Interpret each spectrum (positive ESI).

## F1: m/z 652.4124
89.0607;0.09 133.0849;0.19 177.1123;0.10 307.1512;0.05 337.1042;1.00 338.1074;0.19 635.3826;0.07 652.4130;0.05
Tentative composition C28H62NO15+. Observed at 3.5 min.

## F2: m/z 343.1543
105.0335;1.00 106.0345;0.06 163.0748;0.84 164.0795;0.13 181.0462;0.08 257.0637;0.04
[M+H]+ of C20H22O5; best candidate, uncertain: Di(propylene glycol) dibenzoate, CC(COCC(C)OC(=O)c1ccccc1)OC(=O)c1ccccc1. Likely class: Benzene and substituted derivatives. Confidence 0.60. Observed at 1.7 min.
Chance of each structure for C20H22O5 [M+H]+: Di(propylene glycol) dibenzoate, CC(COCC(C)OC(=O)c1ccccc1)OC(=O)c1ccccc1: 0.60; 2-(2-benzoyloxypropoxy)propyl benzoate, CC(COC(=O)c1ccccc1)OCC(C)OC(=O)c1ccccc1: 0.11; 3-(3-benzoyloxypropoxy)propyl benzoate, O=C(OCCCOCCCOC(=O)c1ccccc1)c1ccccc1: 0.10; 2-(1-benzoyloxypropan-2-yloxy)propyl benzoate, CC(COC(=O)c1ccccc1)OC(C)COC(=O)c1ccccc1: 0.09; none of these: 0.10
Peaks: 163.0748 = C10H11O2+ (C10H12O3 lost); 105.0335 = C7H5O+

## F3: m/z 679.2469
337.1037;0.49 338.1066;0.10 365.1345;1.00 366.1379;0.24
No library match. Candidate ion formulas, none certain: C29H43O18+, score 0.37. Observed at 2.8 min.

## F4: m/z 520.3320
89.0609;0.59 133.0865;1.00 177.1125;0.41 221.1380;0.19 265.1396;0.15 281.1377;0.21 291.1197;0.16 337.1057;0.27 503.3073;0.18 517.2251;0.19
[M+NH4]+ of C22H46O12; best candidate, uncertain: undecaethylene glycol, OCCOCCOCCOCCOCCOCCOCCOCCOCCOCCOCCO. Likely class: Organooxygen compounds. Confidence 0.58. Observed at 3.2 min.
Chance of each structure for C22H46O12 [M+NH4]+: undecaethylene glycol, OCCOCCOCCOCCOCCOCCOCCOCCOCCOCCOCCO: 0.58; CCOC(O)COCCOCCOCCOCCOCCOCCOCCOCCOCCO: 0.03; none of these: 0.39
Peaks: 503.3073 = C22H47O12+ (NH3 lost); 281.1377 = C15H21O5+; 221.1380 = C10H21O5+; 177.1125 = C8H17O4+; 133.0865 = C6H13O3+; 89.0609 = C4H9O2+

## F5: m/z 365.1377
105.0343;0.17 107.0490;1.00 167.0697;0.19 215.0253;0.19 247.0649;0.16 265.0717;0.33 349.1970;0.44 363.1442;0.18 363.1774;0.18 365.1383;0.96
Tentative composition C20H22NaO5+. A better scan would help confirm this. Observed at 3.7 min.

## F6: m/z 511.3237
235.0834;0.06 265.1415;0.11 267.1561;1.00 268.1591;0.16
The ion is C26H48NaO8+. A better scan would help confirm this. Confidence 0.96. Observed at 3.1 min.
Peaks: 267.1561 = C13H24NaO4+; 235.0834 = C9H15O7+

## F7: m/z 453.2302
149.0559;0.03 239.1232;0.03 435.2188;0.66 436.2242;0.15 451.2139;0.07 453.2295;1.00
Ion C19H34N4NaO7+, likely [M+Na]+ of C19H34N4O7; structure open. Another ion of the same compound would help confirm this. Confidence 0.84. Observed at 2.9 min.
Peaks: 453.2295 = C19H34N4NaO7+ precursor; 435.2188 = C19H32N4NaO6+ (H2O lost)

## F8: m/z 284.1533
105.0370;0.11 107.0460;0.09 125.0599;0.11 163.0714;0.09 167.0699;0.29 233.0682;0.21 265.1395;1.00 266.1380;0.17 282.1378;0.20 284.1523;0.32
Tentative composition C13H24NaO5+. The selected precursor is its M+1 isotope peak. Confidence 0.62. Observed at 2.8 min.

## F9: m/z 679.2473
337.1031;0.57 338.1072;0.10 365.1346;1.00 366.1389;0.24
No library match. Candidate ion formulas, none certain: C29H43O18+, score 0.29. Observed at 2.3 min.

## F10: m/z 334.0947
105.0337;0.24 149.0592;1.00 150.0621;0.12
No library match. No confident formula. Observed at 2.1 min.

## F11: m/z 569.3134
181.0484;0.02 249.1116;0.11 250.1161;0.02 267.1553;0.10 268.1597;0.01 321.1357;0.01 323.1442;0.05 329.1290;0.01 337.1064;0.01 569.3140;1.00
[M+Na]+ of C24H50O13; probably dodecaethylene glycol, OCCOCCOCCOCCOCCOCCOCCOCCOCCOCCOCCOCCO or a near isomer. Another ion of the same compound would help confirm this. Confidence 0.71. Observed at 3.3 min.

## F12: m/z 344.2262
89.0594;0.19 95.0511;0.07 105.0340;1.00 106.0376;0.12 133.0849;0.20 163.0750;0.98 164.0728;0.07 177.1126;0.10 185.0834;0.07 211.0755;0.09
Likely heptaethylene glycol, OCCOCCOCCOCCOCCOCCOCCO (C14H30O8, [M+NH4]+). Likely class: Organooxygen compounds. A better scan would help confirm this. Confidence 0.77. Observed at 2.6 min.
Chance of each structure for C14H30O8 [M+NH4]+: heptaethylene glycol, OCCOCCOCCOCCOCCOCCOCCO: 0.77; none of these: 0.23
Peaks: 177.1126 = C8H17O4+ (C6H17NO4 lost); 164.0728 = C9H10NO2+ (C5H24O6 lost); 163.0750 = C10H11O2+ (C4H23NO6 lost); 133.0849 = C6H13O3+; 105.0340 = C7H5O+; 95.0511 = C6H7O+; 89.0594 = C4H9O2+

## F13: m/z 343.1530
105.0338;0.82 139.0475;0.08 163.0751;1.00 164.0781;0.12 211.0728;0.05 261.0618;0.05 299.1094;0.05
[M+H]+ of C20H22O5; best candidate, uncertain: Di(propylene glycol) dibenzoate, CC(COCC(C)OC(=O)c1ccccc1)OC(=O)c1ccccc1. Likely class: Benzene and substituted derivatives. Confidence 0.60. Observed at 2.8 min.
Chance of each structure for C20H22O5 [M+H]+: Di(propylene glycol) dibenzoate, CC(COCC(C)OC(=O)c1ccccc1)OC(=O)c1ccccc1: 0.60; 2-(2-benzoyloxypropoxy)propyl benzoate, CC(COC(=O)c1ccccc1)OCC(C)OC(=O)c1ccccc1: 0.11; 3-(3-benzoyloxypropoxy)propyl benzoate, O=C(OCCCOCCCOC(=O)c1ccccc1)c1ccccc1: 0.10; 2-(1-benzoyloxypropan-2-yloxy)propyl benzoate, CC(COC(=O)c1ccccc1)OC(C)COC(=O)c1ccccc1: 0.09; none of these: 0.10
Peaks: 163.0751 = C10H11O2+ (C10H12O3 lost); 105.0338 = C7H5O+

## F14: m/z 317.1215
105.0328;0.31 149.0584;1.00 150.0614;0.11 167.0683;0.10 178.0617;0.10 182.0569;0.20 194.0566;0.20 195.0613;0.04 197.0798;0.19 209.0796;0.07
[M+H]+ of C18H18O5; best candidate, uncertain: Diethylene glycol dibenzoate, O=C(OCCOCCOC(=O)c1ccccc1)c1ccccc1. The selected precursor is its M+2 isotope peak. Confidence 0.51. Observed at 2.5 min.

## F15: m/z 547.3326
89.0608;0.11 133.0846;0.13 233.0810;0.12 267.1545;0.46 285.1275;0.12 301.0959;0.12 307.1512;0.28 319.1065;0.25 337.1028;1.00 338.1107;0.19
The ion is C24H51O13+. A better scan would help confirm this. Much of the strong signal is not assigned to this ion. Observed at 3.3 min.

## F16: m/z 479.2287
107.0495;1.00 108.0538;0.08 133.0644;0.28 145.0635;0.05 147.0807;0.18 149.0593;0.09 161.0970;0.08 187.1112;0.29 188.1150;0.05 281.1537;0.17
Tentatively OCC1OC(OC(CCc2ccc(O)cc2)CC(O)CCc2ccc(O)cc2)C(O)C(O)C1O or a related isomer (C25H34O9, [M+H]+). Confidence 0.59. Observed at 3.6 min.
Chance of each structure for C25H34O9 [M+H]+: OCC1OC(OC(CCc2ccc(O)cc2)CC(O)CCc2ccc(O)cc2)C(O)C(O)C1O: 0.59; OCC1OC(OC(CCCCc2ccc(O)c(O)c2)CCc2ccc(O)cc2)C(O)C(O)C1O: 0.05; none of these: 0.36
Peaks: 281.1537 = C19H21O2+ (C6H14O7 lost); 187.1112 = C13H15O+; 161.0970 = C11H13O+; 149.0593 = C9H9O2+; 147.0807 = C10H11O+; 145.0635 = C10H9O+; 133.0644 = C9H9O+; 107.0495 = C7H7O+

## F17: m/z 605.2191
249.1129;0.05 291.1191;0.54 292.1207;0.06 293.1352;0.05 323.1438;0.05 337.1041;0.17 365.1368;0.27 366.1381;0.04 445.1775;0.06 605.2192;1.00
[M+Na]+ of C28H38O13; probably Lyoniresinol 9'-glucoside, COc1cc(C2c3c(cc(OC)c(O)c3OC)CC(CO)C2COC2OC(CO)C(O)C(O)C2O)cc(OC)c1O or a near isomer. Likely class: Lignan glycosides. Confidence 0.72. Observed at 3.2 min.
Chance of each structure for C28H38O13 [M+Na]+: Lyoniresinol 9'-glucoside, COc1cc(C2c3c(cc(OC)c(O)c3OC)CC(CO)C2COC2OC(CO)C(O)C(O)C2O)cc(OC)c1O: 0.72; Lyoniresinol 9-glucoside, COc1cc(C2c3c(cc(OC)c(O)c3OC)CC(COC3OC(CO)C(O)C(O)C3O)C2CO)cc(OC)c1O: 0.03; none of these: 0.25
Peaks: 605.2192 = C28H38NaO13+ precursor; 365.1368 = C20H22NaO5+; 337.1041 = C18H18NaO5+

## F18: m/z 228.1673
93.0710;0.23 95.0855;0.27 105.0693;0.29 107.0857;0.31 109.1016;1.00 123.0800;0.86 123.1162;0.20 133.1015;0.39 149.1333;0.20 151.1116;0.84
Ion C13H23O3+, likely [M+H]+ of C13H22O3; structure open. The selected precursor is its M+1 isotope peak. Confidence 0.74. Observed at 3.4 min.

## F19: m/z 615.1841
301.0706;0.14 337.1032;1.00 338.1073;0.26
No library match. Candidate ion formulas, none certain: C34H31O11+, score 0.15. Observed at 2.8 min.

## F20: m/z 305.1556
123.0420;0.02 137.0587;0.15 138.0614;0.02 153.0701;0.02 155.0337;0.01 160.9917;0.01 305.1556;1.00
Likely Hexaethylene glycol, OCCOCCOCCOCCOCCOCCO (C12H26O7, [M+Na]+). Another ion of the same compound would help confirm this. Confidence 0.72. Observed at 2.0 min.

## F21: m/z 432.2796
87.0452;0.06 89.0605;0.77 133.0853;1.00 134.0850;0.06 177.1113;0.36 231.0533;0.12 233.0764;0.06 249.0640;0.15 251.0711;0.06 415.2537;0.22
Likely Nonaethylene glycol, OCCOCCOCCOCCOCCOCCOCCOCCOCCO (C18H38O10, [M+NH4]+). Likely class: Organooxygen compounds. Confidence 0.85. Observed at 3.0 min.
Chance of each structure for C18H38O10 [M+NH4]+: Nonaethylene glycol, OCCOCCOCCOCCOCCOCCOCCOCCOCCO: 0.85; none of these: 0.15
Peaks: 415.2537 = C18H39O10+ (NH3 lost); 177.1113 = C8H17O4+; 133.0853 = C6H13O3+; 89.0605 = C4H9O2+; 87.0452 = C4H7O2+

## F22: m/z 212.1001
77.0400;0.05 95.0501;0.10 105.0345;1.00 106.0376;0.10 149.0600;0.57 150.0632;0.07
Likely 2-(2-Hydroxyethoxy)ethyl benzoate, O=C(OCCOCCO)c1ccccc1 (C11H14O4, [M+H]+). Likely class: Benzene and substituted derivatives. The selected precursor is its M+1 isotope peak. Confidence 0.71. Observed at 3.7 min.

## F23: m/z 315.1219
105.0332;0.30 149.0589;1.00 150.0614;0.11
Likely Diethylene glycol dibenzoate, O=C(OCCOCCOC(=O)c1ccccc1)c1ccccc1 (C18H18O5, [M+H]+). A better scan would help confirm this. Confidence 0.80. Observed at 2.7 min.
Chance of each structure for C18H18O5 [M+H]+: Diethylene glycol dibenzoate, O=C(OCCOCCOC(=O)c1ccccc1)c1ccccc1: 0.80; none of these: 0.20
Peaks: 149.0589 = C9H9O2+ (C9H10O3 lost); 105.0332 = C7H5O+ benzoyl

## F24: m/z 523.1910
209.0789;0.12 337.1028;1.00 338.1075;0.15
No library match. Candidate ion formulas, none certain: C36H27O4+, score 0.13. Observed at 2.3 min.

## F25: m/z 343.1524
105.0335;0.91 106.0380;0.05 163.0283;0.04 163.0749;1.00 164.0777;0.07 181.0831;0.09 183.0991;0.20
[M+H]+ of C20H22O5; best candidate, uncertain: Di(propylene glycol) dibenzoate, CC(COCC(C)OC(=O)c1ccccc1)OC(=O)c1ccccc1. Likely class: Benzene and substituted derivatives. Confidence 0.60. Observed at 1.2 min.
Chance of each structure for C20H22O5 [M+H]+: Di(propylene glycol) dibenzoate, CC(COCC(C)OC(=O)c1ccccc1)OC(=O)c1ccccc1: 0.60; 2-(2-benzoyloxypropoxy)propyl benzoate, CC(COC(=O)c1ccccc1)OCC(C)OC(=O)c1ccccc1: 0.11; 3-(3-benzoyloxypropoxy)propyl benzoate, O=C(OCCCOCCCOC(=O)c1ccccc1)c1ccccc1: 0.10; 2-(1-benzoyloxypropan-2-yloxy)propyl benzoate, CC(COC(=O)c1ccccc1)OC(C)COC(=O)c1ccccc1: 0.09; none of these: 0.10
Peaks: 163.0749 = C10H11O2+ (C10H12O3 lost); 105.0335 = C7H5O+

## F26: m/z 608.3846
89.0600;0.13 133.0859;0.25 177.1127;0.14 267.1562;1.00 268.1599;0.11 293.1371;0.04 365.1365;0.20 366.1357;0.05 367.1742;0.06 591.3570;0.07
Tentative composition C26H58NO14+. Much of the strong signal is not assigned to this ion. Observed at 3.4 min.

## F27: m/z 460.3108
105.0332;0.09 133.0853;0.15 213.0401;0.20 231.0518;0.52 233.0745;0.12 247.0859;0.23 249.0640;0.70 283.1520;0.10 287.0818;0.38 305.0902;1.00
Tentative composition C20H46NO10+. A better scan would help confirm this. Observed at 3.0 min.

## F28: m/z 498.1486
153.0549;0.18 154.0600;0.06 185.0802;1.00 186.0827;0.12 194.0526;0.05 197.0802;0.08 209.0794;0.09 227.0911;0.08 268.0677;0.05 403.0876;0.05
Tentative composition C19H29N3NaO9S+. Another ion of the same compound would help confirm this. Confidence 0.59. Observed at 2.5 min.
Peaks: 194.0526 = C6H9N3NaO3+; 153.0549 = C8H9O3+

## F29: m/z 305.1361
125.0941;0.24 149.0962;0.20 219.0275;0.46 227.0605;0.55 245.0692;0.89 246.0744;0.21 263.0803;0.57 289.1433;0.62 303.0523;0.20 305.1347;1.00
Tentative composition C15H22NaO5+. A better scan would help confirm this. Observed at 3.5 min.

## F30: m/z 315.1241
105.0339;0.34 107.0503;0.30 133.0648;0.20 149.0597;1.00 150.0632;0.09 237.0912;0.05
Likely Diethylene glycol dibenzoate, O=C(OCCOCCOC(=O)c1ccccc1)c1ccccc1 (C18H18O5, [M+H]+). Likely class: Benzene and substituted derivatives. Confidence 0.90. Observed at 3.7 min.
Chance of each structure for C18H18O5 [M+H]+: Diethylene glycol dibenzoate, O=C(OCCOCCOC(=O)c1ccccc1)c1ccccc1: 0.90; none of these: 0.10
Peaks: 237.0912 = C16H13O2+ (C2H6O3 lost); 149.0597 = C9H9O2+ (C9H10O3 lost); 133.0648 = C9H9O+ (C9H10O4 lost); 107.0503 = C7H7O+; 105.0339 = C7H5O+ benzoyl

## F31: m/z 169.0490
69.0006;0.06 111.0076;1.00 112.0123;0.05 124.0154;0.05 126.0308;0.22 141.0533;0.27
[M+H]+ of C8H8O4; best candidate, uncertain: 2,6-Dimethoxyquinone, COC1=CC(=O)C=C(OC)C1=O. Likely class: Organooxygen compounds. Confidence 0.60. Observed at 1.8 min.
Chance of each structure for C8H8O4 [M+H]+: 2,6-Dimethoxyquinone, COC1=CC(=O)C=C(OC)C1=O: 0.60; 2,5-Dimethoxy-1,4-benzoquinone, COC1=CC(=O)C(OC)=CC1=O: 0.14; 4,5-dimethoxycyclohexa-3,5-diene-1,2-dione, COC1=CC(=O)C(=O)C=C1OC: 0.05; 3,5-dimethoxycyclohexa-3,5-diene-1,2-dione, COC1=CC(=O)C(=O)C(OC)=C1: 0.04; none of these: 0.17
Peaks: 141.0533 = C7H9O3+ (CO lost); 111.0076 = C5H3O3+ (C3H6O lost)

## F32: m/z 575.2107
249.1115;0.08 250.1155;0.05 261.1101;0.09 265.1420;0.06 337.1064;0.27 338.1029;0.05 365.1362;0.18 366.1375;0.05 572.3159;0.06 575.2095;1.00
[M+Na]+ of C27H36O12; probably Lyoniside, COc1cc(C2c3c(cc(OC)c(O)c3OC)CC(CO)C2COC2OCC(O)C(O)C2O)cc(OC)c1O or a near isomer. A better scan would help confirm this. Confidence 0.74. Observed at 3.3 min.
Chance of each structure for C27H36O12 [M+Na]+: Lyoniside, COc1cc(C2c3c(cc(OC)c(O)c3OC)CC(CO)C2COC2OCC(O)C(O)C2O)cc(OC)c1O: 0.23; COc1cc(C2c3c(cc(OC)c(OC4OCC(O)C(O)C4O)c3OC)CC(CO)C2CO)cc(OC)c1O: 0.04; none of these: 0.73
Peaks: 575.2095 = C27H36NaO12+ precursor; 365.1362 = C20H22NaO5+; 337.1064 = C18H18NaO5+

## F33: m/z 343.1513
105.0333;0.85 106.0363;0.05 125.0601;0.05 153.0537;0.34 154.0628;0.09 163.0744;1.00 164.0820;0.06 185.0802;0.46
Ion C20H23O5+, likely [M+H]+ of C20H22O5; structure open. Confidence 0.83. Observed at 2.2 min.
Chance of each structure for C20H22O5 [M+H]+: Di(propylene glycol) dibenzoate, CC(COCC(C)OC(=O)c1ccccc1)OC(=O)c1ccccc1: 0.30; 2-(2-benzoyloxypropoxy)propyl benzoate, CC(COC(=O)c1ccccc1)OCC(C)OC(=O)c1ccccc1: 0.19; 3-(3-benzoyloxypropoxy)propyl benzoate, O=C(OCCCOCCCOC(=O)c1ccccc1)c1ccccc1: 0.10; 2-(1-benzoyloxypropan-2-yloxy)propyl benzoate, CC(COC(=O)c1ccccc1)OC(C)COC(=O)c1ccccc1: 0.06; none of these: 0.35
Peaks: 185.0802 = C9H13O4+ (C11H10O lost); 163.0744 = C10H11O2+ (C10H12O3 lost); 153.0537 = C8H9O3+ (C12H14O2 lost); 125.0601 = C7H9O2+; 105.0333 = C7H5O+

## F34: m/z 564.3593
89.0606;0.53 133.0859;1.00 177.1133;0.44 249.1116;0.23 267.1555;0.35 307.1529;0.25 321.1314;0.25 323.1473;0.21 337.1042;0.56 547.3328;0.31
Likely dodecaethylene glycol, OCCOCCOCCOCCOCCOCCOCCOCCOCCOCCOCCOCCO (C24H50O13, [M+NH4]+). Likely class: Organooxygen compounds. Confidence 0.82. Observed at 3.3 min.
Chance of each structure for C24H50O13 [M+NH4]+: dodecaethylene glycol, OCCOCCOCCOCCOCCOCCOCCOCCOCCOCCOCCOCCO: 0.82; none of these: 0.18
Peaks: 547.3328 = C24H51O13+ (NH3 lost); 307.1529 = C17H23O5+; 249.1116 = C14H17O4+; 177.1133 = C8H17O4+; 133.0859 = C6H13O3+; 89.0606 = C4H9O2+

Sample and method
Species: Homo sapiens
MS platform: maXis
Preparation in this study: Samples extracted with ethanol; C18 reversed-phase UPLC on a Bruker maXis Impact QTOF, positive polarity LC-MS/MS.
Material: skin swab
Clinical group: healthy late preterm infant
Method: C18 RP-UPLC maXis Impact positive mode
Keywords: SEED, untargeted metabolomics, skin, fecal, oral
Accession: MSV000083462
